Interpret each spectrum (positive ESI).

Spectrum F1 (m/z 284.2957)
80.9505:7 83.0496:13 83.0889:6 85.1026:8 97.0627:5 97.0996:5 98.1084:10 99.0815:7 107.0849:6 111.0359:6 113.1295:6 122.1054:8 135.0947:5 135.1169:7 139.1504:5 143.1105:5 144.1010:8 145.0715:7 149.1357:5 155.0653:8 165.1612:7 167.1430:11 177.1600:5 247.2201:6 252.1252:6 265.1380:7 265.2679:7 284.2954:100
Ion formula probably C18H38NO+. This scan alone may not settle the call. Retention 7.5 min.

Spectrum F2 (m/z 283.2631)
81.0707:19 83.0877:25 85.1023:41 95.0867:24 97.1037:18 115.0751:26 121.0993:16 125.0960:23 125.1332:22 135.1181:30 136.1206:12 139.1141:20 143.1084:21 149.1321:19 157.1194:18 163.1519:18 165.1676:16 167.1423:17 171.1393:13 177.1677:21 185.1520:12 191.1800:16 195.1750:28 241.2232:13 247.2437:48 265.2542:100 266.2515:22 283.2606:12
The ion is C18H35O2+. Retention 7.6 min.

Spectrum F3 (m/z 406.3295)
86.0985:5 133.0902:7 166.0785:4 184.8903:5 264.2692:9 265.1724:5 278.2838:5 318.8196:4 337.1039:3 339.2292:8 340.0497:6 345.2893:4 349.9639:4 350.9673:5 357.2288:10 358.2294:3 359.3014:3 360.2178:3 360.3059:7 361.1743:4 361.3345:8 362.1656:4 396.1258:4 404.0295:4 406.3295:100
Ion formula probably C25H44NO3+. This scan alone may not settle the call. Retention 7.6 min.

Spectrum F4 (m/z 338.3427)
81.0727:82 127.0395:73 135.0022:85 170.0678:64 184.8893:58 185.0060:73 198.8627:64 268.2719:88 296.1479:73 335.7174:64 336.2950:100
Ion formula probably C22H44NO+. This scan alone may not settle the call. Retention 7.6 min.

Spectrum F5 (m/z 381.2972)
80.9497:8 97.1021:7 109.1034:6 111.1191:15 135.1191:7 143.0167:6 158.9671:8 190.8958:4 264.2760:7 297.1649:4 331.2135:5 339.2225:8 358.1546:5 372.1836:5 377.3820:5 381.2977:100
The ion is C21H42NaO4+. Another ion of the same compound would help confirm this. Retention 7.6 min.

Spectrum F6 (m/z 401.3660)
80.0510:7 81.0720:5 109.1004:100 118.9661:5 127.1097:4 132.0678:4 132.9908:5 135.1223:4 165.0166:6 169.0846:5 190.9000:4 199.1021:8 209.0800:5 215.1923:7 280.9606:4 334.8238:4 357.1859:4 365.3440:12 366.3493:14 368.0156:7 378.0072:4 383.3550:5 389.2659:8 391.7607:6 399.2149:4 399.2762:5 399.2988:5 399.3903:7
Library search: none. Formula: undetermined. Mass differences fit 2 H2O to 365.3440. Low-mass fragments fit 109.1004 C8H13+. Retention 7.7 min.

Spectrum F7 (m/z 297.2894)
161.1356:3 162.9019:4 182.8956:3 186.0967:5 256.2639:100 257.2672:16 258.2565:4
Ion formula probably C18H37N2O+. This scan alone may not settle the call. (p = 0.69). Retention 7.8 min.
Assigned peaks: 256.2639 = C16H34NO+ (C2H3N lost)

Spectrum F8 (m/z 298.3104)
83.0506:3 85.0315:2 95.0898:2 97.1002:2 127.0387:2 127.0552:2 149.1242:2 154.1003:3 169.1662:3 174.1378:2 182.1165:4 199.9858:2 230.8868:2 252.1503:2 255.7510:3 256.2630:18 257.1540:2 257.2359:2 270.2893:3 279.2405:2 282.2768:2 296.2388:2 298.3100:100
The ion is C19H40NO+. Retention 7.8 min.

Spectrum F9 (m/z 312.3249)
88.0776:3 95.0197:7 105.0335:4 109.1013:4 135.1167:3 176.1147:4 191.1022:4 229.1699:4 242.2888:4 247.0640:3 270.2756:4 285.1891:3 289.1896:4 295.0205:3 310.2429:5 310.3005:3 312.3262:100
Ion formula probably C20H42NO+. This scan alone may not settle the call. Retention 7.9 min.

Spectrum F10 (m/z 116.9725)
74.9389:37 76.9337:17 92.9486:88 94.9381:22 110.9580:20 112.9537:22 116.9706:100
Likely inorganic or metal-containing ion. (p = 0.80). Retention 7.9 min.

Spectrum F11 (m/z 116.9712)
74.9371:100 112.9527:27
Likely inorganic or metal-containing ion. This scan alone may not settle the call. (p = 0.77). Retention 8.1 min.

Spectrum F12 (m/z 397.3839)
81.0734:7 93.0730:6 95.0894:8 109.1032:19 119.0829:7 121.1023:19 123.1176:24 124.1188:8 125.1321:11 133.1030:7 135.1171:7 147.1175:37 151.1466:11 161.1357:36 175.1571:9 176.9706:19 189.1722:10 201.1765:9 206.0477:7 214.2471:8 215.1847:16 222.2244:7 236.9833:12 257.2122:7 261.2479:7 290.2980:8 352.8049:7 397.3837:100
Ion formula probably C29H49+. Retention 8.2 min.

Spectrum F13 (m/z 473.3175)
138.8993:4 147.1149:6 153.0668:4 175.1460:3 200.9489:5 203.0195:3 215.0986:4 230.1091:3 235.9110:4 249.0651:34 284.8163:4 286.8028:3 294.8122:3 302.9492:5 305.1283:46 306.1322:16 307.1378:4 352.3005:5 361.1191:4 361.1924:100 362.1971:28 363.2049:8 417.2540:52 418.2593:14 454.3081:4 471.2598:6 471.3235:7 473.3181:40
Ion C29H46O3P+, likely [M+H]+ of C29H45O3P; structure open. Class: Benzene and substituted derivatives. This scan alone may not settle the call. (p = 0.76). Retention 8.2 min.
Candidates for C29H45O3P [M+H]+, with the chance of each: bis(2,4-ditert-butylphenyl) methyl phosphite, COP(Oc1ccc(C(C)(C)C)cc1C(C)(C)C)Oc1ccc(C(C)(C)C)cc1C(C)(C)C: 0.17; CC(C)(C)c1ccc(OP(C)(=O)Oc2ccc(C(C)(C)C)cc2C(C)(C)C)c(C(C)(C)C)c1: 0.15; something else: 0.68
Assigned peaks: 473.3181 = C29H46O3P+ precursor; 417.2540 = C25H38O3P+ (C4H8 lost); 361.1924 = C21H30O3P+

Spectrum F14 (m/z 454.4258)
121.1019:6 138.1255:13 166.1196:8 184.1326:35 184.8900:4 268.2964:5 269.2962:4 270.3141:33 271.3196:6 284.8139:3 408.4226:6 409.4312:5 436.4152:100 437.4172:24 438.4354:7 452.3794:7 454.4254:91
Ion C28H56NO3+, likely [M+H]+ of C28H55NO3; structure open. This scan alone may not settle the call. (p = 0.75). Retention 8.2 min.
Candidates for C28H55NO3 [M+H]+, with the chance of each: 10-(octadecylamino)-10-oxodecanoic acid, CCCCCCCCCCCCCCCCCCNC(=O)CCCCCCCCC(=O)O: 0.13; 4-(didodecylamino)-4-oxobutanoic acid, CCCCCCCCCCCCN(CCCCCCCCCCCC)C(=O)CCC(=O)O: 0.03; something else: 0.84
Assigned peaks: 454.4254 = C28H56NO3+ precursor; 436.4152 = C28H54NO2+ (H2O lost); 184.1326 = C10H18NO2+; 121.1019 = C9H13+

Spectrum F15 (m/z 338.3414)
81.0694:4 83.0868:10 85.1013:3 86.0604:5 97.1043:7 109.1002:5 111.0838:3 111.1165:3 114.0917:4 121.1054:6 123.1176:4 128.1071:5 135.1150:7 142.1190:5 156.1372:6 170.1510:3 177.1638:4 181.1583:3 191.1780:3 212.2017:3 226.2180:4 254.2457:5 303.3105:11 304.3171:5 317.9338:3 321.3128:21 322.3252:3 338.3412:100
The ion is C22H44NO+. This scan alone may not settle the call. Retention 8.3 min.

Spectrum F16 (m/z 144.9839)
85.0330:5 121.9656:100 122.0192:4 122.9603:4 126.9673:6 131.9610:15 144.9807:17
Likely inorganic or metal-containing ion. This scan alone may not settle the call. (p = 0.77). Retention 8.3 min.

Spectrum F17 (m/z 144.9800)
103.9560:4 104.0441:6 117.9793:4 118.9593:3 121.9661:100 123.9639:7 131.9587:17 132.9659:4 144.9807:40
Likely inorganic or metal-containing ion. (p = 0.80). Retention 8.4 min.

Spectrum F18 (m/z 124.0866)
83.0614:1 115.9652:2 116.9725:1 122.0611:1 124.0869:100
The ion is C6H10N3+. This scan alone may not settle the call. Retention 8.4 min.

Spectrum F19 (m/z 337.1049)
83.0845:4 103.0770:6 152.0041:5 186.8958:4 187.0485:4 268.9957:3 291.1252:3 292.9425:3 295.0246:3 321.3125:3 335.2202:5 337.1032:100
Ion formula probably C18H18NaO5+. This scan alone may not settle the call. Retention 8.5 min.

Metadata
Organism or sample type: Homo sapiens
Acquired on: impact
Clinical group: healthy
Method: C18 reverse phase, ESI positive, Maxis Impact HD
Material: feces
Extract: ethanol-water (9:1)
Time: day 24
Dataset: Malawi Legume Study
Tags: Stool, metabolomics
